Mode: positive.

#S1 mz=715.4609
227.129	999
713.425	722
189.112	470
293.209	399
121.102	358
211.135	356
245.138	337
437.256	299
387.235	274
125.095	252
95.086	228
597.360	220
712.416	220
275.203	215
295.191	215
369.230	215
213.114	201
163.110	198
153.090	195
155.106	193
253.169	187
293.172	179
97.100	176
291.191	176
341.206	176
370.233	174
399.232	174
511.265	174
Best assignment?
Fragments with one fitting formula: 121.102 C9H13+, 95.086 C7H11+. It comes off at 5.8 min.

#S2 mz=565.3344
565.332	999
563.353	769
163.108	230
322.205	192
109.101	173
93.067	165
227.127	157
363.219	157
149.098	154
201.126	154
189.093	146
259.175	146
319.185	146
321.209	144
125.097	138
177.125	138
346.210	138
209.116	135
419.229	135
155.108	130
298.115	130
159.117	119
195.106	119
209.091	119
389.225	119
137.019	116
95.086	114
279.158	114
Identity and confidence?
Fragments with one fitting formula: 163.108 C6H15N2O3+, 159.117 C12H15+, 125.097 C8H13O+, 109.101 C8H13+, 95.086 C7H11+. It comes off at 5.9 min.

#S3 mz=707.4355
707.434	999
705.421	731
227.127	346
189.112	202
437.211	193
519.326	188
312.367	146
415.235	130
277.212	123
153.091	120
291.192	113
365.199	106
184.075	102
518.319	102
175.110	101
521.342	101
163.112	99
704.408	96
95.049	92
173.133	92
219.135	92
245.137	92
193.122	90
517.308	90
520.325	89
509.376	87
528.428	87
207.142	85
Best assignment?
Fragments with one fitting formula: 173.133 C13H17+, 163.112 C11H15O+. It comes off at 7.0 min.

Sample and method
Source: Homo sapiens
Acquired on: maXis
Preparation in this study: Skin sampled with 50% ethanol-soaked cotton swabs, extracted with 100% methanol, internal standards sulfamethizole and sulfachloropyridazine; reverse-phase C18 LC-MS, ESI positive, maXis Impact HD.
Material: face skin swab
Side: Left
Method: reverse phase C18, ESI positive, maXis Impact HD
Time: lab visit
Extract: methanol 100%
Clinical group: transplant recipients, chronic illness
Treatment: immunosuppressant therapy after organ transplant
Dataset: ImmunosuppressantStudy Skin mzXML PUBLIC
